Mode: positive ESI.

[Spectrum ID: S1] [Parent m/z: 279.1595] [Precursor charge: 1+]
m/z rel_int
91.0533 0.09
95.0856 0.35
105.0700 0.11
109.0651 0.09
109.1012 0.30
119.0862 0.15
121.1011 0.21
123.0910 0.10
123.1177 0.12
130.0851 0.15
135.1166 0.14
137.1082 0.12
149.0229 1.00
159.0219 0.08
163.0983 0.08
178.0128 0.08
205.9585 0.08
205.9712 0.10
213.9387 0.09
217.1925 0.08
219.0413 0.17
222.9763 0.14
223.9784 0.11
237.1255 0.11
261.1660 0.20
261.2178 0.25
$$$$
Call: Ion C16H23O4+, likely [M+H]+ of C16H22O4; structure open. Likely class: Benzene and substituted derivatives. RT 76.3 min.
Structure candidates for C16H22O4 [M+H]+, most likely first: Dibutyl phthalate, CCCCOC(=O)c1ccccc1C(=O)OCCCC: 0.07 | Diisobutyl phthalate, CC(C)COC(=O)c1ccccc1C(=O)OCC(C)C: 0.04 | none of these: 0.89
Peak formulas, by exact mass: m/z 91.0533 C7H7+ (loss of C9H16O4) | m/z 95.0856 C7H11+ (loss of C9H12O4) | m/z 105.0700 C8H9+ (loss of C8H14O4) | m/z 109.0651 C7H9O+ (loss of C9H14O3) | m/z 109.1012 C8H13+ (loss of C8H10O4) | m/z 119.0862 C9H11+ (loss of C7H12O4) | m/z 121.1011 C9H13+ (loss of C7H10O4) | m/z 123.1177 C9H15+ (loss of C7H8O4) | m/z 135.1166 C10H15+ (loss of C6H8O4) | m/z 149.0229 C8H5O3+ (loss of C8H18O)

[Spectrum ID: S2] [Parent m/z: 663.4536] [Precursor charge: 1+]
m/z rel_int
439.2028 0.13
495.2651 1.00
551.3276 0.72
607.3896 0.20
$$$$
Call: [M+H]+ of C42H63O4P, probably Tris(2,4-di-tert-butylphenyl)phosphate, CC(C)(C)c1ccc(OP(=O)(Oc2ccc(C(C)(C)C)cc2C(C)(C)C)Oc2ccc(C(C)(C)C)cc2C(C)(C)C)c(C(C)(C)C)c1. Likely class: Organic phosphoric acids and derivatives. RT 76.4 min.
Structure candidates for C42H63O4P [M+H]+, most likely first: Tris(2,4-di-tert-butylphenyl)phosphate, CC(C)(C)c1ccc(OP(=O)(Oc2ccc(C(C)(C)C)cc2C(C)(C)C)Oc2ccc(C(C)(C)C)cc2C(C)(C)C)c(C(C)(C)C)c1: 0.80 | tris(3,5-ditert-butylphenyl) phosphate, CC(C)(C)c1cc(OP(=O)(Oc2cc(C(C)(C)C)cc(C(C)(C)C)c2)Oc2cc(C(C)(C)C)cc(C(C)(C)C)c2)cc(C(C)(C)C)c1: 0.04 | none of these: 0.16
Peak formulas, by exact mass: m/z 439.2028 C26H32O4P+ | m/z 495.2651 C30H40O4P+ (loss of C12H24) | m/z 551.3276 C34H48O4P+ (loss of C8H16) | m/z 607.3896 C38H56O4P+ (loss of C4H8)

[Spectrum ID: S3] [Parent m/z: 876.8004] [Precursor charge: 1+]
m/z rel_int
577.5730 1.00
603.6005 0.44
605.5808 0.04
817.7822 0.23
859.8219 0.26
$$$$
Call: Composition C55H106NO6+; not identified further. This scan alone may not settle the call. RT 76.5 min.

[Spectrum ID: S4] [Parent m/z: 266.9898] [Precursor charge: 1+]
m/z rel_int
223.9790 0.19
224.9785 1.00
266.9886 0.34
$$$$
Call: Likely inorganic or metal-containing ion. RT 76.6 min.

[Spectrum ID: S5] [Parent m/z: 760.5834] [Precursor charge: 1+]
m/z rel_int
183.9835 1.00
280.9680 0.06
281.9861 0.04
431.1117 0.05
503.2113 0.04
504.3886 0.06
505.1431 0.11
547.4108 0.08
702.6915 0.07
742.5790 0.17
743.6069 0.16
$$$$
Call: Best ion formula, uncertain: C42H83NO8P+. This scan alone may not settle the call. Some main peaks are unassigned, so the spectrum may be mixed. RT 76.7 min.

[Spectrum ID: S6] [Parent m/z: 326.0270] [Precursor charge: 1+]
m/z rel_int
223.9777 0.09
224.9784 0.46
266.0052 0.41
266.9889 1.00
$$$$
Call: Neutral losses: C2H4O2 to 266.0052. Candidate ion formulas, none certain: C12H12N3O4S2+ (83% of fragment height). RT 76.7 min.

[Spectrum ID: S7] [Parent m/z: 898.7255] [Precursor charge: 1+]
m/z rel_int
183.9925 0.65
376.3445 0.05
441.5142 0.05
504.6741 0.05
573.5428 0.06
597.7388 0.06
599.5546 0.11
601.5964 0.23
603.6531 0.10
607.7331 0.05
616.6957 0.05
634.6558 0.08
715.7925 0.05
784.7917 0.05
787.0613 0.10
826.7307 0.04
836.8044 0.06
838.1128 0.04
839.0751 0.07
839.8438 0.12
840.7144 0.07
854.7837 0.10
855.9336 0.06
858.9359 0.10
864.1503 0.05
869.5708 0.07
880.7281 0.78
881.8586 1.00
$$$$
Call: Best ion formula, uncertain: C52H101NO8P+. This scan alone may not settle the call. RT 76.8 min.

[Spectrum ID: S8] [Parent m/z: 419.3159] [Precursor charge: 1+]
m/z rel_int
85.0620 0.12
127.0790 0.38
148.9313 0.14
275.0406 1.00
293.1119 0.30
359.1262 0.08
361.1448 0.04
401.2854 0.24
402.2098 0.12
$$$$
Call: Composition C26H43O4+; not identified further. This scan alone may not settle the call. Some main peaks are unassigned, so the spectrum may be mixed. RT 76.9 min.

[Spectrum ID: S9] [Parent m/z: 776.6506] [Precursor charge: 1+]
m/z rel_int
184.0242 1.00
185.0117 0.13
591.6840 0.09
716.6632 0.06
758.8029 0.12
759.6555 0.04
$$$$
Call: Best ion formula, uncertain: C44H91NO7P+. This scan alone may not settle the call. RT 76.9 min.

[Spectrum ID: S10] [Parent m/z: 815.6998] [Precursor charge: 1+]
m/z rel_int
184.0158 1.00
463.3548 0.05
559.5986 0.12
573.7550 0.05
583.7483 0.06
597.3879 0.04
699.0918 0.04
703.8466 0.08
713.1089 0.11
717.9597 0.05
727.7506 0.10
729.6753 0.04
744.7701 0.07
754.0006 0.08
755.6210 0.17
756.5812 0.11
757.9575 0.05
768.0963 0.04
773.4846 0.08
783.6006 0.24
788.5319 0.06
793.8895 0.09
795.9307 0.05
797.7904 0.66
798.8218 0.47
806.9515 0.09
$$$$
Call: Best ion formula, uncertain: C47H96N2O6P+. RT 77.0 min.

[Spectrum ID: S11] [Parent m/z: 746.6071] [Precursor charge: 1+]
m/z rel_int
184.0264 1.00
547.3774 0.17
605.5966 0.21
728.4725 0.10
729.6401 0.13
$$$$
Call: Best ion formula, uncertain: C42H85NO7P+. This scan alone may not settle the call. Some main peaks are unassigned, so the spectrum may be mixed. RT 77.1 min.

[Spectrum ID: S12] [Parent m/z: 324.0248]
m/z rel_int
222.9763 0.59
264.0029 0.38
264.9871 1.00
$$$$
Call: Neutral losses: C2H4O2 to 264.0029. Candidate ion formulas, none certain: C8H16KNO8P+ (100% of fragment height). RT 77.2 min.

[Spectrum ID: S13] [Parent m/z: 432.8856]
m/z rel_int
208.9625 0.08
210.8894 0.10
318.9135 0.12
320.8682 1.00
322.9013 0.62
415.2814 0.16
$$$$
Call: Likely inorganic or metal-containing ion. This scan alone may not settle the call. RT 77.3 min.

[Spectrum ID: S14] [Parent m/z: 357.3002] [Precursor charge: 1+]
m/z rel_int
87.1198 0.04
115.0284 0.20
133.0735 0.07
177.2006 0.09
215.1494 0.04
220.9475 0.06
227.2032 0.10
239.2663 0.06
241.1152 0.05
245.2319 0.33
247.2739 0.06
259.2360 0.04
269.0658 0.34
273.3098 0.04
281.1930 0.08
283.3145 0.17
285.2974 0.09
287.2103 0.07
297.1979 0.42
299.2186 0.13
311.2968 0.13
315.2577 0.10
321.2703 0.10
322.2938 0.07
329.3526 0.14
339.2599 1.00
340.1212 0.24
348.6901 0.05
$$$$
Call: Best ion formula, uncertain: C21H41O4+. This scan alone may not settle the call. Some main peaks are unassigned, so the spectrum may be mixed. RT 77.4 min.

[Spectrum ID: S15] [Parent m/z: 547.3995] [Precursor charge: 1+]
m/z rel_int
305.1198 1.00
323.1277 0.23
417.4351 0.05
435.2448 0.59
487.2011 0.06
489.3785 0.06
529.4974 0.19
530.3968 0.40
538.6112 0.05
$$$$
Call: Composition C33H55O6+; not identified further. This scan alone may not settle the call. Some main peaks are unassigned, so the spectrum may be mixed. RT 77.4 min.

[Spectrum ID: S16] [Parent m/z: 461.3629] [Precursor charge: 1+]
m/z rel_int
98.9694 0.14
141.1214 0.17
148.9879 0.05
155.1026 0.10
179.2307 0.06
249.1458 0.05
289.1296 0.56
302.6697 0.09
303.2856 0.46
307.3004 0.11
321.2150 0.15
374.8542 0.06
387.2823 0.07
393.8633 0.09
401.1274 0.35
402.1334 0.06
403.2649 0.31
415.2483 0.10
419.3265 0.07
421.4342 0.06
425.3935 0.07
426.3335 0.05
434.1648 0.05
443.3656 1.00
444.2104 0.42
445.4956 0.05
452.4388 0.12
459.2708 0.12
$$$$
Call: Best ion formula, uncertain: C29H49O4+. This scan alone may not settle the call. RT 77.4 min.

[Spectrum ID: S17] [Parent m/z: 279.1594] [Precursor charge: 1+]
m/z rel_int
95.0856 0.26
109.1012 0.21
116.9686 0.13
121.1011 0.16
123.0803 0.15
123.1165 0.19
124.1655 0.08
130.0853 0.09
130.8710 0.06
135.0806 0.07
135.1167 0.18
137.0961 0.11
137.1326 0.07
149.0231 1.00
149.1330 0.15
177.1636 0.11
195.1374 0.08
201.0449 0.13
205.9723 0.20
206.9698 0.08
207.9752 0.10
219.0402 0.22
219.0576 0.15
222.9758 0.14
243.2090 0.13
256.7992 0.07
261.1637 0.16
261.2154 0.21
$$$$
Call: Ion C16H23O4+, likely [M+H]+ of C16H22O4; structure open. Likely class: Benzene and substituted derivatives. RT 77.4 min.
Structure candidates for C16H22O4 [M+H]+, most likely first: Dibutyl phthalate, CCCCOC(=O)c1ccccc1C(=O)OCCCC: 0.07 | Octyl hydrogen phthalate, CCCCCCCCOC(=O)c1ccccc1C(=O)O: 0.03 | none of these: 0.90
Peak formulas, by exact mass: m/z 95.0856 C7H11+ (loss of C9H12O4) | m/z 109.1012 C8H13+ (loss of C8H10O4) | m/z 121.1011 C9H13+ (loss of C7H10O4) | m/z 123.0803 C8H11O+ (loss of C8H12O3) | m/z 123.1165 C9H15+ (loss of C7H8O4) | m/z 135.0806 C9H11O+ (loss of C7H12O3) | m/z 135.1167 C10H15+ (loss of C6H8O4) | m/z 137.0961 C9H13O+ (loss of C7H10O3) | m/z 137.1326 C10H17+ (loss of C6H6O4) | m/z 149.0231 C8H5O3+ (loss of C8H18O) | m/z 149.1330 C11H17+ (loss of C5H6O4) | m/z 177.1636 C13H21+ (loss of C3H2O4) | m/z 195.1374 C12H19O2+ (loss of C4H4O2)

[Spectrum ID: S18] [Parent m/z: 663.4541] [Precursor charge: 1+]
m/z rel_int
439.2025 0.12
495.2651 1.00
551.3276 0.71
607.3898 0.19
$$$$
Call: [M+H]+ of C42H63O4P, probably Tris(2,4-di-tert-butylphenyl)phosphate, CC(C)(C)c1ccc(OP(=O)(Oc2ccc(C(C)(C)C)cc2C(C)(C)C)Oc2ccc(C(C)(C)C)cc2C(C)(C)C)c(C(C)(C)C)c1. Likely class: Organic phosphoric acids and derivatives. RT 77.5 min.
Structure candidates for C42H63O4P [M+H]+, most likely first: Tris(2,4-di-tert-butylphenyl)phosphate, CC(C)(C)c1ccc(OP(=O)(Oc2ccc(C(C)(C)C)cc2C(C)(C)C)Oc2ccc(C(C)(C)C)cc2C(C)(C)C)c(C(C)(C)C)c1: 0.80 | tris(3,5-ditert-butylphenyl) phosphate, CC(C)(C)c1cc(OP(=O)(Oc2cc(C(C)(C)C)cc(C(C)(C)C)c2)Oc2cc(C(C)(C)C)cc(C(C)(C)C)c2)cc(C(C)(C)C)c1: 0.04 | none of these: 0.16
Peak formulas, by exact mass: m/z 439.2025 C26H32O4P+ | m/z 495.2651 C30H40O4P+ (loss of C12H24) | m/z 551.3276 C34H48O4P+ (loss of C8H16) | m/z 607.3898 C38H56O4P+ (loss of C4H8)

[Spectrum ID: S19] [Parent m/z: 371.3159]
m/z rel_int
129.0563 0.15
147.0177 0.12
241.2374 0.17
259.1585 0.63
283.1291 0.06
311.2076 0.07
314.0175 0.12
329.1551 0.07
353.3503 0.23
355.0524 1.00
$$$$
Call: Composition C22H43O4+; not identified further. This scan alone may not settle the call. Some main peaks are unassigned, so the spectrum may be mixed. RT 77.6 min.

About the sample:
Species: Homo sapiens
MS platform: LTQ Orbitrap Velos
Study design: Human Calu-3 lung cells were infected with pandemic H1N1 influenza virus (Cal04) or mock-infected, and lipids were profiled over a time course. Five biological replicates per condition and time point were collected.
This injection: strain: Calu-3; treatment: mock infection; time: 48 h; material: cultured lung cells, lipid extract; method: lipidomics LC-MS/MS, positive mode, C18 column, LTQ Orbitrap Velos; extract: MPLEx chloroform/methanol, organic phase (lipids)
Project: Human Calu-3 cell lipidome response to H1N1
